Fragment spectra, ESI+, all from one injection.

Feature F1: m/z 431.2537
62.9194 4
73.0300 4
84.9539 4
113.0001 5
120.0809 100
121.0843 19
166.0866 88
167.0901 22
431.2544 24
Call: Ion formula probably C24H35N2O5+. A better scan would help confirm this. Confidence 0.83. Observed at 8.3 min.
Assigned peaks: 120.0809 C8H10N+; 166.0866 C9H12NO2+; 431.2544 C24H35N2O5+ precursor

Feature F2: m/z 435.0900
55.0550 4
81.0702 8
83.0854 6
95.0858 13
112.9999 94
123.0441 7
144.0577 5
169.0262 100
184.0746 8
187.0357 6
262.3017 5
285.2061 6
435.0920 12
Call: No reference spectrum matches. No formula scored well. Low-mass fragments fit 123.0441 C7H7O2+, 95.0858 C7H11+, 83.0854 C6H11+, 81.0702 C6H9+. Observed at 8.0 min.

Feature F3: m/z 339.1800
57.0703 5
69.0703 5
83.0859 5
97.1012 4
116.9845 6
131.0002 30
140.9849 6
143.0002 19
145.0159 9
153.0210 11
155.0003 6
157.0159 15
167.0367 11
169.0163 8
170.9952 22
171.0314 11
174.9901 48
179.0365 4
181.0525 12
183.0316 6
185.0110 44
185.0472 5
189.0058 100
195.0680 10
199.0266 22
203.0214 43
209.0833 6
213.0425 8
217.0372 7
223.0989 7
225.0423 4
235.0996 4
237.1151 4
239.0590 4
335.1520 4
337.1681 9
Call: Reads as metal adduct ion. Confidence 0.66. Observed at 8.4 min.

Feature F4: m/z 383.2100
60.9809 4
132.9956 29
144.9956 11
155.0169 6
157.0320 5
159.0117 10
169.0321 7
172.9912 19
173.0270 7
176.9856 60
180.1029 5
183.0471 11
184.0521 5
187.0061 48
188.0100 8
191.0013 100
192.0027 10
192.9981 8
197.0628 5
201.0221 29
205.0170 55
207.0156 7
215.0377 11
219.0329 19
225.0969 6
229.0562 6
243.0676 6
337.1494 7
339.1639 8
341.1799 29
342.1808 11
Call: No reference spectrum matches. Tentative formulas, best first: C17H35O7S+ (score 0.65, explains 73%). If right, neutral C17H34O7S, [M+H]+. If C17H35O7S+: fragment formulas: 225.0969 C8H17O7+, 205.0170 C7H9O5S+, 201.0221 C8H9O4S+, 197.0628 C10H13O2S+, 191.0013 C6H7O5S+, 187.0061 C7H7O4S+, 183.0471 C9H11O2S+, 176.9856 C5H5O5S+, 173.0270 C7H9O3S+, 172.9912 C6H5O4S+, 169.0321 C8H9O2S+, 159.0117 C6H7O3S+, 157.0320 C7H9O2S+, 155.0169 C7H7O2S+, 144.9956 C5H5O3S+, 132.9956 C4H5O3S+. Observed at 8.3 min.

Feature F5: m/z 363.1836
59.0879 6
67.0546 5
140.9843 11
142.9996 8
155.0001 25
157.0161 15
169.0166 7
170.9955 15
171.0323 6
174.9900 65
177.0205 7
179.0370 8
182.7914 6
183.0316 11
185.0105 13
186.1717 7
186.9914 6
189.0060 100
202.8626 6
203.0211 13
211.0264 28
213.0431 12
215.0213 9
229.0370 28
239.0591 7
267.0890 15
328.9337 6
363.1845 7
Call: Reads as metal adduct ion. Confidence 0.92. Observed at 8.1 min.

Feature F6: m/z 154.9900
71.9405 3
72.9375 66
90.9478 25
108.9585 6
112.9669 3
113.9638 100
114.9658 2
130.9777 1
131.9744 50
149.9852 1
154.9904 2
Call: Reads as inorganic or metal-containing ion. Confidence 0.80. Observed at 8.3 min.

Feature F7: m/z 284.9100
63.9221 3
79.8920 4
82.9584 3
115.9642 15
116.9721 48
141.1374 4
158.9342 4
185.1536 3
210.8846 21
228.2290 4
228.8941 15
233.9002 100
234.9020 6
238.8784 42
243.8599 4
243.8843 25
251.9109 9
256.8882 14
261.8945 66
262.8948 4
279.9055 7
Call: Reads as inorganic or metal-containing ion. Confidence 0.80. Observed at 8.2 min.

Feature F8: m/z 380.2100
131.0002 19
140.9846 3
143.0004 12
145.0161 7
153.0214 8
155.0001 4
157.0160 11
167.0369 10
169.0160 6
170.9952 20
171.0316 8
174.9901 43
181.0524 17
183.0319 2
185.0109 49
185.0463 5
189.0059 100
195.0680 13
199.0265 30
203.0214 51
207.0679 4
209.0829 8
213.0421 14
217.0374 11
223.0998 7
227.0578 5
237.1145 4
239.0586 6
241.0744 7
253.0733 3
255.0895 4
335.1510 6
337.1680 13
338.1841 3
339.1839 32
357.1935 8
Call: Reads as metal adduct ion. Confidence 0.87. Observed at 8.4 min.

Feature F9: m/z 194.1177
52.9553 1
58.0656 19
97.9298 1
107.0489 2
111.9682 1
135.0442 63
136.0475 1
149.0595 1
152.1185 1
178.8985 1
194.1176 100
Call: [M]+ of C11H16NO2; best candidate, uncertain: (4-carboxyphenyl)methyl-trimethylazanium, C[N+](C)(C)Cc1ccc(C(=O)O)cc1. Confidence 0.58. Observed at 8.1 min.
Assigned peaks: 58.0656 C3H8N+; 135.0442 C8H7O2+; 194.1176 C11H16NO2+ precursor
Possible structures for C11H16NO2 [M]+ (probability): (4-carboxyphenyl)methyl-trimethylazanium, C[N+](C)(C)Cc1ccc(C(=O)O)cc1: 58%; (3-carboxyphenyl)methyl-trimethylazanium, C[N+](C)(C)Cc1cccc(C(=O)O)c1: 6%; not listed: 36%

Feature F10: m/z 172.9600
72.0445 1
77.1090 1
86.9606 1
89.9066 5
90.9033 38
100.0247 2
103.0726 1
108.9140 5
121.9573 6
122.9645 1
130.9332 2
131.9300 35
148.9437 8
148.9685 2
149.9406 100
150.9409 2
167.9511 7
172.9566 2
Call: Reads as inorganic or metal-containing ion. Confidence 0.80. Observed at 8.4 min.

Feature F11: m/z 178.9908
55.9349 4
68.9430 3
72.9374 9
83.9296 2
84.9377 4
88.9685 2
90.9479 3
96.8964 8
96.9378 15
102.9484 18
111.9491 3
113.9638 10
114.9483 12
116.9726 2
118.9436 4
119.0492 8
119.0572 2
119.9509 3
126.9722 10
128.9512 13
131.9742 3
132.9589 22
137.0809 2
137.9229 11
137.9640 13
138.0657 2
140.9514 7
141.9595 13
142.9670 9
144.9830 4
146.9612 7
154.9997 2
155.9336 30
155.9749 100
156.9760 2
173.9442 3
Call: Reads as inorganic or metal-containing ion. Confidence 0.80. Observed at 8.4 min.

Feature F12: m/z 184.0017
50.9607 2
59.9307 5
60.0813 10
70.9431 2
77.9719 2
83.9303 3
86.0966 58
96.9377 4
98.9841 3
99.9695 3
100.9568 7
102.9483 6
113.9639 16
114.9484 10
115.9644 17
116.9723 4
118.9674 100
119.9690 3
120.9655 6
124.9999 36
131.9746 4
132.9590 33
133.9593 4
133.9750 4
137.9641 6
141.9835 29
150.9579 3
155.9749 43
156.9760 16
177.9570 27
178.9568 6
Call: Reads as inorganic or metal-containing ion. Confidence 0.80. Observed at 8.1 min.

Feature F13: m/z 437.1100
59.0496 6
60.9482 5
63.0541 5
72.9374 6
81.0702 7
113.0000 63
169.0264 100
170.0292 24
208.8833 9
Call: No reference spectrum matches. No formula scored well. Low-mass fragments fit 81.0702 C6H9+, 59.0496 C3H7O+. Observed at 8.4 min.

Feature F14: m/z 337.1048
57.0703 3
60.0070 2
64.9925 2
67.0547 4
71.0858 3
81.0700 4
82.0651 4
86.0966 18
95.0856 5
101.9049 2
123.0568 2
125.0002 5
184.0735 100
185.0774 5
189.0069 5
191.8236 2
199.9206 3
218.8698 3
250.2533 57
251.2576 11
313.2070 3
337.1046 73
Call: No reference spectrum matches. No formula scored well. Low-mass fragments fit 95.0856 C7H11+, 86.0966 C5H12N+. Observed at 8.2 min.

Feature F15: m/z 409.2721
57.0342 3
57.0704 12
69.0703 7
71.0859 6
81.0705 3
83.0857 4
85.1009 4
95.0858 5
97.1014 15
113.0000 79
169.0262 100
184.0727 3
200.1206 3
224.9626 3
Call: C20H42O6P+; most likely C20H41O6P as [M+H]+. No structure assigned. Confidence 0.90. Observed at 8.1 min.
Assigned peaks: 57.0704 C4H9+; 69.0703 C5H9+; 71.0859 C5H11+; 83.0857 C6H11+; 95.0858 C7H11+; 97.1014 C7H13+; 113.0000 CH6O4P+; 169.0262 C4H10O5P+
Possible structures for C20H41O6P [M+H]+ (probability): CCCCCCCCCCCCCCCC1OCC(COP(=O)(O)OC)O1 (in silico): 19%; not listed: 81%

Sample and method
Source: Mus musculus
Acquired on: Q Exactive
Run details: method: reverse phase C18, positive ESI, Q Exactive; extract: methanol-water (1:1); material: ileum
Study: ABX 3D Mouse Plates 1-16
Keywords: 3DMouse
